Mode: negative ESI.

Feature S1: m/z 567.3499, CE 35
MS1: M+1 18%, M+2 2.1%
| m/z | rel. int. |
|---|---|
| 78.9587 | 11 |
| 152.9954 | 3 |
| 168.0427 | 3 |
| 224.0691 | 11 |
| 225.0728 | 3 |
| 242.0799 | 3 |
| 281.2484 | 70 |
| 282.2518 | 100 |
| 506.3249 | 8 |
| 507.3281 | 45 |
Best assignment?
Ion formula C27H53NO9P-; adduct and structure open. What was isolated is the M+1 isotope of that ion. RT 11.3 min.

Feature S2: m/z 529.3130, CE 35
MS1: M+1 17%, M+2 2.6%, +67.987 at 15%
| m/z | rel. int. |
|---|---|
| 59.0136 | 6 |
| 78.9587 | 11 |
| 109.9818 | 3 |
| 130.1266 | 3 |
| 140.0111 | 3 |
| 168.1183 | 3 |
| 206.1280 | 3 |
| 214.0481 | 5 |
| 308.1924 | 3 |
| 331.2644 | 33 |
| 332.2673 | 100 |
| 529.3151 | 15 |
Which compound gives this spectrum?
Best ion formula, uncertain: C27H47NO7P-. What was isolated is the M+1 isotope of that ion. RT 11.3 min.

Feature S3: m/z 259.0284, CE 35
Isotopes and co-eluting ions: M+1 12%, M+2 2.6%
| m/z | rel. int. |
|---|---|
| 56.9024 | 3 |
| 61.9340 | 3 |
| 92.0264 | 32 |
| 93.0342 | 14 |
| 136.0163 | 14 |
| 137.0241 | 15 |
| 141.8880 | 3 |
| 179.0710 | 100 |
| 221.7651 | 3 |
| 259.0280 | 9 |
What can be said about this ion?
[M-H]- of C10H12O6S, probably propyl 4-hydroxybenzoate sulfate, CCCOC(=O)c1ccc(OS(=O)(=O)O)cc1. RT 11.3 min.
Ranked candidates for C10H12O6S [M-H]-: propyl 4-hydroxybenzoate sulfate, CCCOC(=O)c1ccc(OS(=O)(=O)O)cc1, p=76% | none of these, p=24%
Peak formulas, by exact mass: 259.0280: C10H11O6S- precursor | 179.0710: C10H11O3- | 137.0241: C7H5O3- | 136.0163: C7H4O3-• | 93.0342: C6H5O- | 92.0264: C6H4O-•

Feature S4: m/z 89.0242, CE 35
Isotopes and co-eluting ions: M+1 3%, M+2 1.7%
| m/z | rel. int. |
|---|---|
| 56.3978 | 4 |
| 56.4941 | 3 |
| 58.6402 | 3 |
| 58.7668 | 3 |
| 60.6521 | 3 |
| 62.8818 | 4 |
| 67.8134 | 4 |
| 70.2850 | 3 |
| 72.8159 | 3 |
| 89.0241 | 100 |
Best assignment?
Ion formula C3H5O3-; adduct and structure open. This scan alone may not settle the call. RT 11.3 min.

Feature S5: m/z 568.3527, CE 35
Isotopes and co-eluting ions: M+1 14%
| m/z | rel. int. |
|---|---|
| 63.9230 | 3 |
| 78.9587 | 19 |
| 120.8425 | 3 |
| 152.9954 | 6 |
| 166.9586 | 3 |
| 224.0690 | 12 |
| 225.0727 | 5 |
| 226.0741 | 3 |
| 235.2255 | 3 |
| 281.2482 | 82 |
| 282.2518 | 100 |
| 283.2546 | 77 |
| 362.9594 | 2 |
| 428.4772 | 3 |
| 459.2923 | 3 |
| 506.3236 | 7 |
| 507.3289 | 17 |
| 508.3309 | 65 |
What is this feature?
Best ion formula, uncertain: C27H53NO9P-. What was isolated is the M+2 isotope of that ion. RT 11.3 min.

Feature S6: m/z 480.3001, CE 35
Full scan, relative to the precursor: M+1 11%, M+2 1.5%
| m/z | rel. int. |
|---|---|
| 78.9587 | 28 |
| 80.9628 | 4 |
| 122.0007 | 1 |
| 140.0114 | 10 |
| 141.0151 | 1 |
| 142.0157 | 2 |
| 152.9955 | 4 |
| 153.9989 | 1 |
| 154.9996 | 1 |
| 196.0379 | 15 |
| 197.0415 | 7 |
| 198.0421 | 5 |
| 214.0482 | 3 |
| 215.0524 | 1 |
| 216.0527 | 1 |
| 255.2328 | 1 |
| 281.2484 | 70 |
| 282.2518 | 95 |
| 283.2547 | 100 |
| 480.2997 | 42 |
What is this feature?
Tentatively the lipid LPE 18:1 (C23H46NO7P, [M-H]-). What was isolated is the M+2 isotope of that ion. RT 11.3 min.

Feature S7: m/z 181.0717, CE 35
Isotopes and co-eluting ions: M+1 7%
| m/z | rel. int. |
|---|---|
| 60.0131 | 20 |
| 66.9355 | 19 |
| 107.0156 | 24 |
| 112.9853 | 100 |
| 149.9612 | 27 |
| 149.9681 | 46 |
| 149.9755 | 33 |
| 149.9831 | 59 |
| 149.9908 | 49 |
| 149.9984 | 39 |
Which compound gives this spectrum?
Best ion formula, uncertain: C6H13O6-. Much of the strong signal is not assigned to this ion. RT 11.3 min.

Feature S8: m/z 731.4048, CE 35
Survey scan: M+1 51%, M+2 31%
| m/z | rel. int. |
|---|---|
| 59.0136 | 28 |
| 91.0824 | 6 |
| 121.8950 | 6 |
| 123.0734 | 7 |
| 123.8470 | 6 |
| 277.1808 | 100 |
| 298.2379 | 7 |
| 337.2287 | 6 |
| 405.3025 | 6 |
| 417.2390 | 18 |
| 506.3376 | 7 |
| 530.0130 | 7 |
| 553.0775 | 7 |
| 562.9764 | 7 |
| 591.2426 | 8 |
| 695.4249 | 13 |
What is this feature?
[M+Cl]- of C40H60N2O8; best candidate, uncertain: Antioxidant 697, CC(C)(C)c1cc(CCC(=O)OCCNC(=O)C(=O)NCCOC(=O)CCc2cc(C(C)(C)C)c(O)c(C(C)(C)C)c2)cc(C(C)(C)C)c1O. This scan alone may not settle the call. RT 11.3 min.
Ranked candidates for C40H60N2O8 [M+Cl]-: Antioxidant 697, CC(C)(C)c1cc(CCC(=O)OCCNC(=O)C(=O)NCCOC(=O)CCc2cc(C(C)(C)C)c(O)c(C(C)(C)C)c2)cc(C(C)(C)C)c1O, p=63% | none of these, p=37%
Peak formulas, by exact mass: 695.4249: C40H59N2O8- | 417.2390: C23H33N2O5- | 405.3025: C25H42ClN2- | 298.2379: C17H32NO3- | 277.1808: C17H25O3- | 59.0136: C2H3O2-

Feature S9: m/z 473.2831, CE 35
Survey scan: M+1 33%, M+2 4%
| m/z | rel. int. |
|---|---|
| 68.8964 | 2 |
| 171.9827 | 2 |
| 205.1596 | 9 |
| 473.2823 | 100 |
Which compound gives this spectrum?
Best ion formula, uncertain: C28H42O4P-. This scan alone may not settle the call. RT 11.3 min.
Ranked candidates for C28H43O4P [M-H]-: bis(4-octylphenyl) hydrogen phosphate, CCCCCCCCc1ccc(OP(=O)(O)Oc2ccc(CCCCCCCC)cc2)cc1, p=26% | CC(C)(C)CC(C)(C)c1ccc(OP(=O)(O)Oc2ccc(C(C)(C)CC(C)(C)C)cc2)cc1, p=5% | bis(2,4-ditert-butylphenyl) hydrogen phosphate, CC(C)(C)c1ccc(OP(=O)(O)Oc2ccc(C(C)(C)C)cc2C(C)(C)C)c(C(C)(C)C)c1, p=3% | none of these, p=66%
Peak formulas, by exact mass: 473.2823: C28H42O4P- precursor | 205.1596: C14H21O-

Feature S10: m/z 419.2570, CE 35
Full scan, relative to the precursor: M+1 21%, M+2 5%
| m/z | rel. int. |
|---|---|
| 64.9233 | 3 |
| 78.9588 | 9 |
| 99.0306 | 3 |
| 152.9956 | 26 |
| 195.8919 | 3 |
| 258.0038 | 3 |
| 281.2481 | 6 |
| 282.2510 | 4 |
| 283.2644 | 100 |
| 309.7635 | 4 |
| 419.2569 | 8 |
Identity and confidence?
Tentatively CPA(18:0/0:0), CCCCCCCCCCCCCCCCCC(=O)OCC1COP(=O)(O)O1 or a related isomer (C21H41O6P, [M-H]-). Class: Glycerophospholipids. RT 11.3 min.
Ranked candidates for C21H41O6P [M-H]-: CPA(18:0/0:0), CCCCCCCCCCCCCCCCCC(=O)OCC1COP(=O)(O)O1, p=57% | none of these, p=43%
Peak formulas, by exact mass: 419.2569: C21H40O6P- precursor | 283.2644: C18H35O2- | 281.2481: C18H33O2- | 152.9956: C3H6O5P- | 78.9588: O3P-

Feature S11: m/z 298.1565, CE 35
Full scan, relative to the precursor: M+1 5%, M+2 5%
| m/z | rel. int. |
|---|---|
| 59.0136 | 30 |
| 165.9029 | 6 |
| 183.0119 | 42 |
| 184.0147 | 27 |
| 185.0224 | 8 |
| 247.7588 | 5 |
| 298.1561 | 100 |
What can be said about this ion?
C16H25O3S-; most likely C16H26O3S as [M-H]-. No structure assigned. Class: Benzene and substituted derivatives. What was isolated is the M+1 isotope of that ion. RT 11.4 min.

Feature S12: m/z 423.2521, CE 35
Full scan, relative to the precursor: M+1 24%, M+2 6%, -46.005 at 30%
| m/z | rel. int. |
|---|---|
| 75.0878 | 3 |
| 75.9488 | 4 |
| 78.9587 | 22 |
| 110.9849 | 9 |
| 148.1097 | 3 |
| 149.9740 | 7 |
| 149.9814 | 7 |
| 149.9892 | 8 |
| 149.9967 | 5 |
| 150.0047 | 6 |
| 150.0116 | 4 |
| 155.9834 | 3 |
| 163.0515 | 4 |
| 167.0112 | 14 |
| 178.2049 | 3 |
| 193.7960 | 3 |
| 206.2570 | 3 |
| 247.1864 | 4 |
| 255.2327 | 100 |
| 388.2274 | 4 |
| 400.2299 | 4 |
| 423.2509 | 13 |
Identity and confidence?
Formula candidates: C20H40O7P- 0.83. If C20H40O7P-: peaks explained: 255.2327 C16H31O2-, 167.0112 C4H8O5P-, 110.9849 CH4O4P-, 78.9587 O3P-. RT 11.4 min.

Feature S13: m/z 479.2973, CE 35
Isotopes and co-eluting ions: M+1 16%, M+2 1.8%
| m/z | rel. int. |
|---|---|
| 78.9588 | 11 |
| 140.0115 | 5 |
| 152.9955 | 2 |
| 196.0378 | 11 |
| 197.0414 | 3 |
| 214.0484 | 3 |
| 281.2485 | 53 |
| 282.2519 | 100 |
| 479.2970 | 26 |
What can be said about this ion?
Ion formula C23H45NO7P-; adduct and structure open. What was isolated is the M+1 isotope of that ion. RT 11.4 min.

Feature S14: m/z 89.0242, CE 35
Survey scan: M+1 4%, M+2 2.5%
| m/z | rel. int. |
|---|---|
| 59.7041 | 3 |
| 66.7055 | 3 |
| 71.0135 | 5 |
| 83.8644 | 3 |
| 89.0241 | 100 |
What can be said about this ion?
Ion formula C3H5O3-; adduct and structure open. This scan alone may not settle the call. RT 11.4 min.

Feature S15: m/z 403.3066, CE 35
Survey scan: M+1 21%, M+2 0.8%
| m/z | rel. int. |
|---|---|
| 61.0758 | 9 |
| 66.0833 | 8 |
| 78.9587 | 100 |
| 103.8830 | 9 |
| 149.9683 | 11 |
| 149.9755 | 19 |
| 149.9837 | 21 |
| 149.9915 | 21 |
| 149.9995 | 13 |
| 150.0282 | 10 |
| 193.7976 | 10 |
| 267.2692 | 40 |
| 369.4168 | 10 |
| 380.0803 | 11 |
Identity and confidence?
Ion formula C22H43O6-; adduct and structure open. This scan alone may not settle the call. Much of the strong signal is not assigned to this ion. RT 11.4 min.

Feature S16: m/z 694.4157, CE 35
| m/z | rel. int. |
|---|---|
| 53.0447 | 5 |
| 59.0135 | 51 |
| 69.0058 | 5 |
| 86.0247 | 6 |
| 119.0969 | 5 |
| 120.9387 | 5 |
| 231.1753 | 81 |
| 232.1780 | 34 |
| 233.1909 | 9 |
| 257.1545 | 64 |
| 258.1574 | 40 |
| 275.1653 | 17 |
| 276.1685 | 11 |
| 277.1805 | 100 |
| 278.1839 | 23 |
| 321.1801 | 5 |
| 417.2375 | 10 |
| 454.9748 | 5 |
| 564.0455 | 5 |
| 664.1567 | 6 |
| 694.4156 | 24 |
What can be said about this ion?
C40H57N2O8-; most likely C40H58N2O8 as [M-H]-. No structure assigned. What was isolated is the M+1 isotope of that ion. RT 11.4 min.

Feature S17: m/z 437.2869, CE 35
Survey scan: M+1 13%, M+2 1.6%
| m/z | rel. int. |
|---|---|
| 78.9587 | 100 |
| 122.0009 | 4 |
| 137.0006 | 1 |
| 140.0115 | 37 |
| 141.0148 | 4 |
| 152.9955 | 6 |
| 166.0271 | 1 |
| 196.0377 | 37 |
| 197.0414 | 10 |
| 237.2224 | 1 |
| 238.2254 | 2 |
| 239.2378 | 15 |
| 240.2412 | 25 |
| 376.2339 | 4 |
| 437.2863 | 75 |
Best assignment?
Ion formula C21H43NO6P-; adduct and structure open. What was isolated is the M+1 isotope of that ion. RT 11.4 min.

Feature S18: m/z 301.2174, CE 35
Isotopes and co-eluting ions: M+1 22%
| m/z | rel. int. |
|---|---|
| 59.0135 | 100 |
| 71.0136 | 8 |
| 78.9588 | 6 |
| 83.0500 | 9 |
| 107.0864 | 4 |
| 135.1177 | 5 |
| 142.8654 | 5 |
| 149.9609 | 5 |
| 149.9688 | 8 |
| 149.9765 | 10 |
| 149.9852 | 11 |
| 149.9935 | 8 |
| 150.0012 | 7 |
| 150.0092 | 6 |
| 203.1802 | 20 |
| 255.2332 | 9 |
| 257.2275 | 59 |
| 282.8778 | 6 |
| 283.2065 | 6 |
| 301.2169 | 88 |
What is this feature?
Likely the lipid FA 20:5 (C20H30O2, [M-H]-). RT 11.5 min.
Peak formulas, by exact mass: 301.2169: C20H29O2- precursor | 283.2065: C20H27O- | 257.2275: C19H29- | 203.1802: C15H23- | 135.1177: C10H15- | 107.0864: C8H11- | 83.0500: C5H7O- | 71.0136: C3H3O2- | 59.0135: C2H3O2-

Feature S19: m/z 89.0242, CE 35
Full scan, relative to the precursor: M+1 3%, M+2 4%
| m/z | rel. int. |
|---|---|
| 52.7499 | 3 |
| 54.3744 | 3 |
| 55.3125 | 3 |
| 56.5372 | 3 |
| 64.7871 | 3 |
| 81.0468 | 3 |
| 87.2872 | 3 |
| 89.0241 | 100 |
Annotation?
Ion formula C3H5O3-; adduct and structure open. This scan alone may not settle the call. RT 11.5 min.

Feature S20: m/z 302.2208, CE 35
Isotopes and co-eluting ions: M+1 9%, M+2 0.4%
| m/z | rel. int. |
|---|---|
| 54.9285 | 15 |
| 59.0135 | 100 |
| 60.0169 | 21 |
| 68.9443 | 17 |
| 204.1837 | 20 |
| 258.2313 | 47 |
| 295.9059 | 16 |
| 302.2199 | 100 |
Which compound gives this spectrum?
Ion formula C20H29O2-; adduct and structure open. What was isolated is the M+1 isotope of that ion. RT 11.5 min.

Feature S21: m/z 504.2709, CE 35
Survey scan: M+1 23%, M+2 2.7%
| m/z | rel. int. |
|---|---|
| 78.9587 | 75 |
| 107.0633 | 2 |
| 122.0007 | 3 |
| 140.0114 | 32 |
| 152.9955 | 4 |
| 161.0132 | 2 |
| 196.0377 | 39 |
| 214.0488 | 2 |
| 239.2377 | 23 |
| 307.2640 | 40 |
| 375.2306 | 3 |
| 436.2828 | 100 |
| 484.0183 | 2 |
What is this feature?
Likely the lipid LPE O-16:1 (C21H44NO6P, [M-H+HCOONa]-). This ion alone may not settle the call. RT 11.5 min.
Peak formulas, by exact mass: 436.2828: C21H43NO6P- | 307.2640: C20H35O2- | 239.2377: C16H31O- | 78.9587: O3P-

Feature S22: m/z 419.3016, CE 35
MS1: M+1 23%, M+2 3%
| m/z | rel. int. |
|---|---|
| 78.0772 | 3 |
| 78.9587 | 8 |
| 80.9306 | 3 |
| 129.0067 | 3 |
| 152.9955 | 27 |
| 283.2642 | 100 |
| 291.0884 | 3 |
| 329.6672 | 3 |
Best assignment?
Best ion formula, uncertain: C22H43O7-. RT 11.5 min.
Peak formulas, by exact mass: 283.2642: C18H35O2-

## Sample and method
Sample origin: Homo sapiens
Acquired on: Thermo Fusion Tribrid Orbitrap
Treatment: none (non-IBD control)
Clinical group: non-IBD control
Material: colon biopsy
This injection: sample source: Biopsy; factor: Control; chromatography: Reversed phase; ACQUITY UPLC CSH C18 (100 x 1 mm, 1.7 um)
Study: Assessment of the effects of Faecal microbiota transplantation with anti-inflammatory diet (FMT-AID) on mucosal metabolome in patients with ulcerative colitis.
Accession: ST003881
